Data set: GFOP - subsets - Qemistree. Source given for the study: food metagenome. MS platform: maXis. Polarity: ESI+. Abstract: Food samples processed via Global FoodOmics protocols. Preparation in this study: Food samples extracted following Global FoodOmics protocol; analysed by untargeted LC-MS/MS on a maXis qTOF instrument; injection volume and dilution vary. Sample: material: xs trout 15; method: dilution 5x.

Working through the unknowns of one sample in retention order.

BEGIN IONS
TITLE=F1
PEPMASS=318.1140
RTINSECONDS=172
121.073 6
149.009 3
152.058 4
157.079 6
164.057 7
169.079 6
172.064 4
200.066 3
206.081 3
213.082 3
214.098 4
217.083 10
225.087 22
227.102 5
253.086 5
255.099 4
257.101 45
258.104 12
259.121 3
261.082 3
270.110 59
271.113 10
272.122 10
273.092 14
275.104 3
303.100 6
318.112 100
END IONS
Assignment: Neutral losses: CH3NO to 273.092, CH4S to 270.110.

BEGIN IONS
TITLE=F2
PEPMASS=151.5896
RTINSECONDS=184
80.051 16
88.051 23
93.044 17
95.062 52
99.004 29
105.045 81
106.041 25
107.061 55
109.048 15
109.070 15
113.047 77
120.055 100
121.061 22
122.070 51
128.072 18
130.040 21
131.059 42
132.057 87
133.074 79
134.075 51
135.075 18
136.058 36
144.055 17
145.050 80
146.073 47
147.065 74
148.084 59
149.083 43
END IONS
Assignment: Unassigned.

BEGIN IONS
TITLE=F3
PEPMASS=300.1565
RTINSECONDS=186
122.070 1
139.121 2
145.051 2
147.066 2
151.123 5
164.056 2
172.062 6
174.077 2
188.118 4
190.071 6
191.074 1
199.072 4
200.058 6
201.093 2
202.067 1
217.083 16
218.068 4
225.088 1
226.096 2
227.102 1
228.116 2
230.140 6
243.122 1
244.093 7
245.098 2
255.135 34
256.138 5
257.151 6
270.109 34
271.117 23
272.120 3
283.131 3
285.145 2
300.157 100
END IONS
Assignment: Neutral losses: HNCO to 257.151, CH3NO to 255.135, C4H8 to 244.093. Ranked ion formulas (unconfirmed): C13H22N3O5+, score 0.66. If right, neutral C13H21N3O5, [M+H]+. Assuming C13H22N3O5+: fragment formulas: 270.109 C11H16N3O5+, 257.151 C12H21N2O4+, 255.135 C12H19N2O4+, 244.093 C9H14N3O5+, 217.083 C8H13N2O5+, 199.072 C8H11N2O4+, 190.071 C7H12NO5+, 188.118 C11H14N3+, 174.077 C7H12NO4+, 172.062 C7H10NO4+, 164.056 C5H10NO5+, 151.123 C9H15N2+.

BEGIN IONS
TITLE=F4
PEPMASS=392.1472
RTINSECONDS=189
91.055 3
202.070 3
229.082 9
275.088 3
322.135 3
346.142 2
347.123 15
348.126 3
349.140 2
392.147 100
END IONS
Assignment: Neutral losses: HNCO to 349.140, CH2O2 to 346.142. Ranked ion formulas (unconfirmed): C19H26N3O2S2+, score 0.75. If right, neutral C19H25N3O2S2, [M+H]+. Assuming C19H26N3O2S2+: main product ions: 349.140 C18H25N2OS2+, 347.123 C18H23N2OS2+, 346.142 C18H24N3S2+, 275.088 C11H19N2O2S2+, 229.082 C10H17N2S2+, 202.070 C12H12NS+, 91.055 C7H7+.

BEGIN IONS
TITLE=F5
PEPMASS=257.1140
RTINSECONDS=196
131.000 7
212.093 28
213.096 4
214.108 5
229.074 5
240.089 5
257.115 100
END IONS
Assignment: Neutral losses: HNCO to 214.108, CH3NO to 212.093.

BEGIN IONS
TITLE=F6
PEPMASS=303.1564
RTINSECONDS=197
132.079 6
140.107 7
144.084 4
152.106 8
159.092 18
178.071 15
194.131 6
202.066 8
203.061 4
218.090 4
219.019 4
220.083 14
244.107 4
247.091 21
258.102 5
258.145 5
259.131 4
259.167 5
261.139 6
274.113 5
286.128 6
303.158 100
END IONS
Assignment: Neutral losses: NH3 to 286.128, CO2 to 259.167. Fragments with one fitting formula: 159.092 C10H11N2+, 140.107 C8H14NO+.

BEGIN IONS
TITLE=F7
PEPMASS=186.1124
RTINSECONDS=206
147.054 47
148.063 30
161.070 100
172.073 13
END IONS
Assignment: Best ion formula, uncertain: C9H16NO3+. Much of the strong signal is not assigned to this ion.

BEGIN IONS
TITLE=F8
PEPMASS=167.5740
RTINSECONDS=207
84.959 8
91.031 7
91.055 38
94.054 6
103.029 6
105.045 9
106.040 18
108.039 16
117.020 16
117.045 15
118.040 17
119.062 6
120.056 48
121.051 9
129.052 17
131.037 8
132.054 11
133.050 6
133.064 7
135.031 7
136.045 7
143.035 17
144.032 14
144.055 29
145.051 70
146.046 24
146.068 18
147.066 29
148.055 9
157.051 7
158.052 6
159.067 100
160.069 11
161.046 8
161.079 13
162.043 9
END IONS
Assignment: Unassigned.

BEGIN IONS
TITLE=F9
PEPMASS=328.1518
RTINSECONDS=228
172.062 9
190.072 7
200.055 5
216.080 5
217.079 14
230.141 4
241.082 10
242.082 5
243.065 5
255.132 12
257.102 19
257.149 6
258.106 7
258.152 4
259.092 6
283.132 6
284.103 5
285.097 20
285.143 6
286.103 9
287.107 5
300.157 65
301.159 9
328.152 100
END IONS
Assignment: Best ion formula, uncertain: C17H23NNaO4+. Another ion of the same compound would help confirm this. (p = 0.83).
Peak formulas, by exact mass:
- m/z 257.102 C13H16NNaO3+•
- m/z 283.132 C16H20NaO3+
- m/z 285.097 C14H16NNaO4+•
- m/z 300.157 C16H23NNaO3+
- m/z 328.152 C17H23NNaO4+ precursor

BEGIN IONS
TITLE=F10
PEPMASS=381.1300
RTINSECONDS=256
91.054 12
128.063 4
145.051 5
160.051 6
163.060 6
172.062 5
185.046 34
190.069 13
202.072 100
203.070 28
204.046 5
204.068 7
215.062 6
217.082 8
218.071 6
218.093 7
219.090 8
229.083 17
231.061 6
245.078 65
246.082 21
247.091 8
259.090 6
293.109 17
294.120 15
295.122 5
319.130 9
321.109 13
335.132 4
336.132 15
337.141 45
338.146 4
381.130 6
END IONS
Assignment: Neutral losses: C2H4O2 to 321.109. Fragments with one fitting formula: 91.054 C7H7+. Ranked ion formulas (unconfirmed): C18H25N2O3S2+, score 0.25.

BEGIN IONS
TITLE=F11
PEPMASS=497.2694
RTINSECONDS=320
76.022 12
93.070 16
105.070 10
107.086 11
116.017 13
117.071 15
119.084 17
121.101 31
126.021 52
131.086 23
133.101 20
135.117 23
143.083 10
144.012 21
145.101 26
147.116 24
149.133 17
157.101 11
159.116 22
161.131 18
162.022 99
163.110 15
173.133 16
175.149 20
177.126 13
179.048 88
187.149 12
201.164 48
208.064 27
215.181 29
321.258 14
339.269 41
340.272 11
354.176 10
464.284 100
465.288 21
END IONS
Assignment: Fragments with one fitting formula: 173.133 C13H17+, 159.116 C12H15+, 157.101 C12H13+, 149.133 C11H17+, 145.101 C11H13+, 135.117 C10H15+, 133.101 C10H13+, 131.086 C10H11+, 121.101 C9H13+, 107.086 C8H11+, 105.070 C8H9+, 93.070 C7H9+.

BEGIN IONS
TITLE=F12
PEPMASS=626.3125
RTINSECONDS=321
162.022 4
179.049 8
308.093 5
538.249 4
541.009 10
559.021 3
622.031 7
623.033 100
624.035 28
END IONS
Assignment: Best ion formula, uncertain: C30H48N3O9S+. Much of the strong signal is not assigned to this ion.

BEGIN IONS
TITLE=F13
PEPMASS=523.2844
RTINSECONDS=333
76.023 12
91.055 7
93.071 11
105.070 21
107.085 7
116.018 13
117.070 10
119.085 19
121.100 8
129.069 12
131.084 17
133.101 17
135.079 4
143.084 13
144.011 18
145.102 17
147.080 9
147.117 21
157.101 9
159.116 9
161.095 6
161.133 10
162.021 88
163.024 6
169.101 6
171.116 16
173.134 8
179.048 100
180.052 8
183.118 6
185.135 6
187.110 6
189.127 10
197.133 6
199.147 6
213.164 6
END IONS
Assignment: Best ion formula, uncertain: C27H43N2O6S+. (p = 0.83).
Peak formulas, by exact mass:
- m/z 76.023 C2H6NS+
- m/z 91.055 C7H7+
- m/z 93.071 C7H9+
- m/z 105.070 C8H9+
- m/z 107.085 C8H11+
- m/z 117.070 C9H9+
- m/z 119.085 C9H11+
- m/z 129.069 C10H9+
- m/z 133.101 C10H13+
- m/z 144.011 C5H6NO2S+
- m/z 147.080 C10H11O+
- m/z 147.117 C11H15+
- m/z 157.101 C12H13+
- m/z 159.116 C12H15+
- m/z 161.095 C11H13O+
- m/z 161.133 C12H17+
- m/z 169.101 C13H13+
- m/z 171.116 C13H15+
- m/z 179.048 C5H11N2O3S+
- m/z 183.118 C14H15+
- m/z 189.127 C13H17O+
- m/z 197.133 C15H17+
- m/z 213.164 C16H21+

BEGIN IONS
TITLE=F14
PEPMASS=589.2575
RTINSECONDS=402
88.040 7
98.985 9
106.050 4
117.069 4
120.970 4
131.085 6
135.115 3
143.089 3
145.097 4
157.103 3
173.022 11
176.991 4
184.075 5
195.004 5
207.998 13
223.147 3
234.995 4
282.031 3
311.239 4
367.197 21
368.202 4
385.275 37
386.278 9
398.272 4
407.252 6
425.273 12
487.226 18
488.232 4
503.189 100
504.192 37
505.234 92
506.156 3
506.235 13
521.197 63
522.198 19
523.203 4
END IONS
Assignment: Fragments with one fitting formula: 131.085 C10H11+, 88.040 C3H6NO2+.

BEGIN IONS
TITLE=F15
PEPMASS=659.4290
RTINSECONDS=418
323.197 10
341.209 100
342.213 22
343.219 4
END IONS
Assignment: Best ion formula, uncertain: C40H60NaO6+. (p = 0.83).
Peak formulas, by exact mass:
- m/z 323.197 C20H28NaO2+

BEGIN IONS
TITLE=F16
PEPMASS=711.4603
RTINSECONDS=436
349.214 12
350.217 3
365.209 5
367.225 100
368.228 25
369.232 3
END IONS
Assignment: Best ion formula, uncertain: C44H64NaO6+. Another ion of the same compound would help confirm this. (p = 0.53).
Peak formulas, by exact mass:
- m/z 349.214 C22H30NaO2+
- m/z 365.209 C22H30NaO3+
